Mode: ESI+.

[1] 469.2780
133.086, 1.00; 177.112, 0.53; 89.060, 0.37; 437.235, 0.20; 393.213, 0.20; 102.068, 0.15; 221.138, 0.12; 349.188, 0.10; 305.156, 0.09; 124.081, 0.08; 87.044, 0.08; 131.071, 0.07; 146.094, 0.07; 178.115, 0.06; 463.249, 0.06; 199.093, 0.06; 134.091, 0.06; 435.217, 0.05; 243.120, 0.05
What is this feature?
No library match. No confident formula. Low-mass fragments fit 131.071 C6H11O3+, 89.060 C4H9O2+, 87.044 C4H7O2+. Commonly read as 89.060 (polyethylene glycol unit), though other structures fit. Eluted at 3.1 min.

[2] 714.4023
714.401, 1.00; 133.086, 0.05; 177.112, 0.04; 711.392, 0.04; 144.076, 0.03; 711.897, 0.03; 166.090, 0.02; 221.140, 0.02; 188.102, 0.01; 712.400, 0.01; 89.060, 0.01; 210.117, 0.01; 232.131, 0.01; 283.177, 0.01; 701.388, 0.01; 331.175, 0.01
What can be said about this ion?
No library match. No confident formula. Low-mass fragments fit 133.086 C6H13O3+, 89.060 C4H9O2+. Commonly read as 133.086 (polyethylene glycol unit), 89.060 (polyethylene glycol unit), though other structures fit. Eluted at 3.1 min.

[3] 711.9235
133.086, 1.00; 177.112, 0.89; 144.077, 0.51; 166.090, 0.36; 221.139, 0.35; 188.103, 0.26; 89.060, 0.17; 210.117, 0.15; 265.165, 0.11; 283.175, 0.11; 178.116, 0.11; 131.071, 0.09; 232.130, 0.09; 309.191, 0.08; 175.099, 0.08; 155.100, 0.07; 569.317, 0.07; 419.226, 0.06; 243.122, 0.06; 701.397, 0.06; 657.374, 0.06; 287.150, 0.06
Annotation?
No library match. No confident formula. Low-mass fragments fit 133.086 C6H13O3+, 131.071 C6H11O3+, 89.060 C4H9O2+. Commonly read as 133.086 (polyethylene glycol unit), 89.060 (polyethylene glycol unit), though other structures fit. Eluted at 3.1 min.

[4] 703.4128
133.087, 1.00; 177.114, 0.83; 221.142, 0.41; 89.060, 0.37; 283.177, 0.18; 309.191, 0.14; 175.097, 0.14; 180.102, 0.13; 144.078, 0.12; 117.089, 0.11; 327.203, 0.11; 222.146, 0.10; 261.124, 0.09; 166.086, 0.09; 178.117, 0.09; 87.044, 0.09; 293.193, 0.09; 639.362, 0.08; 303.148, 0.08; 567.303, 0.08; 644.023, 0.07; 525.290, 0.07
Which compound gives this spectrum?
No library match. No confident formula. Low-mass fragments fit 133.087 C6H13O3+, 89.060 C4H9O2+, 87.044 C4H7O2+. Commonly read as 133.087 (polyethylene glycol unit), 89.060 (polyethylene glycol unit), though other structures fit. Eluted at 3.1 min.

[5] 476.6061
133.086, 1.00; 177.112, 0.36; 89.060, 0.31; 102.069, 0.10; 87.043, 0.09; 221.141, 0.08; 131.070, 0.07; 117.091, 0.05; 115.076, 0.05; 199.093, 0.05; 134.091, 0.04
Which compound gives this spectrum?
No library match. No confident formula. Low-mass fragments fit 117.091 C6H13O2+, 115.076 C6H11O2+, 89.060 C4H9O2+. Commonly read as 89.060 (polyethylene glycol unit), though other structures fit. Eluted at 3.1 min.

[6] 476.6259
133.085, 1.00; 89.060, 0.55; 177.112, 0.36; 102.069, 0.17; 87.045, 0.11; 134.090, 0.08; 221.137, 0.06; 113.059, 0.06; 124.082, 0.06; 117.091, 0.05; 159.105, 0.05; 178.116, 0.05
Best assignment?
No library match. No confident formula. Low-mass fragments fit 117.091 C6H13O2+, 89.060 C4H9O2+, 87.045 C4H7O2+. Commonly read as 89.060 (polyethylene glycol unit), though other structures fit. Eluted at 3.1 min.

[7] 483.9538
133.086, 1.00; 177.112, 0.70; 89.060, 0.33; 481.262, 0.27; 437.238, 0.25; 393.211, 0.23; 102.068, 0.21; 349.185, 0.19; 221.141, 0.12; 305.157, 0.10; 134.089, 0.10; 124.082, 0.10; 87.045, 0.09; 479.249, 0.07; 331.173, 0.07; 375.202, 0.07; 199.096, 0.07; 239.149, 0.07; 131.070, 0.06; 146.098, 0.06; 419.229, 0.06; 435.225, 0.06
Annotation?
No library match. No confident formula. Low-mass fragments fit 133.086 C6H13O3+, 89.060 C4H9O2+. Commonly read as 133.086 (polyethylene glycol unit), 89.060 (polyethylene glycol unit), though other structures fit. Eluted at 3.1 min.

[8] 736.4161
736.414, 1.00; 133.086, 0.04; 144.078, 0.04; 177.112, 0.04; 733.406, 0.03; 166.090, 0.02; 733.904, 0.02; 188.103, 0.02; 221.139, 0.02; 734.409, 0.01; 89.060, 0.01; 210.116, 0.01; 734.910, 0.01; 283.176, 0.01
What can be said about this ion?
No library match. No confident formula. Low-mass fragments fit 133.086 C6H13O3+, 89.060 C4H9O2+. Commonly read as 133.086 (polyethylene glycol unit), 89.060 (polyethylene glycol unit), though other structures fit. Eluted at 3.1 min.

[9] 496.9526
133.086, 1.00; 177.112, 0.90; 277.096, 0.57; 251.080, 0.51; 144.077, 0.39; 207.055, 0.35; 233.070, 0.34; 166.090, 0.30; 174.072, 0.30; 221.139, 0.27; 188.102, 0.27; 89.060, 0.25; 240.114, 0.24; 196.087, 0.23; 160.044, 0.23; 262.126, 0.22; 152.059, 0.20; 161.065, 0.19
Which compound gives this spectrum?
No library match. No confident formula. Low-mass fragments fit 144.077 C5H10N3O2+, 89.060 C4H9O2+. Commonly read as 89.060 (polyethylene glycol unit), though other structures fit. Eluted at 3.1 min.

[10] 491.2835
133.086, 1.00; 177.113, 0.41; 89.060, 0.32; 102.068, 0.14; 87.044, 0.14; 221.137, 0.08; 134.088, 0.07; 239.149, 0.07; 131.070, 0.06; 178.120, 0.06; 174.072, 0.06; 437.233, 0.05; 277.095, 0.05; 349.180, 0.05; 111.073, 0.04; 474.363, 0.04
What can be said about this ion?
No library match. No confident formula. Low-mass fragments fit 89.060 C4H9O2+, 87.044 C4H7O2+. Commonly read as 89.060 (polyethylene glycol unit), though other structures fit. Eluted at 3.1 min.

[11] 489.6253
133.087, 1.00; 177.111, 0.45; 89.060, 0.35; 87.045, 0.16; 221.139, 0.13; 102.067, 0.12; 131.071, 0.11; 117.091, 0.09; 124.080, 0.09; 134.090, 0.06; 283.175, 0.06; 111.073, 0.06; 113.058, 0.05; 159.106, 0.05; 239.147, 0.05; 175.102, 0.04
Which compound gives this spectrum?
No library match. No confident formula. Low-mass fragments fit 133.087 C6H13O3+, 89.060 C4H9O2+, 87.045 C4H7O2+. Commonly read as 133.087 (polyethylene glycol unit), 89.060 (polyethylene glycol unit), though other structures fit. Eluted at 3.1 min.

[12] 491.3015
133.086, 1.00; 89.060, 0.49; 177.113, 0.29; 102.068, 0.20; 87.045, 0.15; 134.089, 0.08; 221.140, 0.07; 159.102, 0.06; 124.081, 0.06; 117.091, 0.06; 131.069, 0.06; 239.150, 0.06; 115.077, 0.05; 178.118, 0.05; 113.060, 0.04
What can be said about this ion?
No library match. No confident formula. Low-mass fragments fit 159.102 C8H15O3+, 133.086 C6H13O3+, 117.091 C6H13O2+, 89.060 C4H9O2+, 87.045 C4H7O2+. Commonly read as 133.086 (polyethylene glycol unit), 89.060 (polyethylene glycol unit), though other structures fit. Eluted at 3.1 min.

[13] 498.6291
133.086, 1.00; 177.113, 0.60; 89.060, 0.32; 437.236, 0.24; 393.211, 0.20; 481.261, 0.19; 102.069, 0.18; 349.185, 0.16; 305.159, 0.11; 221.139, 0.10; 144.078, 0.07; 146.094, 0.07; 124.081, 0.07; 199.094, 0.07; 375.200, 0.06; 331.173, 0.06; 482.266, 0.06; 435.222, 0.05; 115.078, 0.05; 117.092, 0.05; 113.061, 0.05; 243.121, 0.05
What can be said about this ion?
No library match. No confident formula. Low-mass fragments fit 133.086 C6H13O3+, 89.060 C4H9O2+. Commonly read as 133.086 (polyethylene glycol unit), 89.060 (polyethylene glycol unit), though other structures fit. Eluted at 3.2 min.

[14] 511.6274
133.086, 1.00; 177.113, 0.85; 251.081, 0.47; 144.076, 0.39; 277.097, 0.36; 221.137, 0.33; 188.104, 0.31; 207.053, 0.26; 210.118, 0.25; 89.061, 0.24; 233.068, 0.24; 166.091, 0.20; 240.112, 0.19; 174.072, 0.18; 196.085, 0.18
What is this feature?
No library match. No confident formula. Low-mass fragments fit 144.076 C5H10N3O2+, 133.086 C6H13O3+, 89.061 C4H9O2+. Commonly read as 133.086 (polyethylene glycol unit), 89.061 (polyethylene glycol unit), though other structures fit. Eluted at 3.2 min.

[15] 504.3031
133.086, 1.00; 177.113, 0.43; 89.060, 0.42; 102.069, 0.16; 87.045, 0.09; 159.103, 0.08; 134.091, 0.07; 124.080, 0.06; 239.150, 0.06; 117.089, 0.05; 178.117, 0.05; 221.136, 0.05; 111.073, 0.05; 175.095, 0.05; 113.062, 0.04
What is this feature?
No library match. No confident formula. Low-mass fragments fit 133.086 C6H13O3+, 89.060 C4H9O2+. Commonly read as 133.086 (polyethylene glycol unit), 89.060 (polyethylene glycol unit), though other structures fit. Eluted at 3.2 min.

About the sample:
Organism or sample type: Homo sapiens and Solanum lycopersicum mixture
Instrument: maXis
Serum percent: 0
Extract: 70/30 methanol/water, SPE Oasis HLB
Material: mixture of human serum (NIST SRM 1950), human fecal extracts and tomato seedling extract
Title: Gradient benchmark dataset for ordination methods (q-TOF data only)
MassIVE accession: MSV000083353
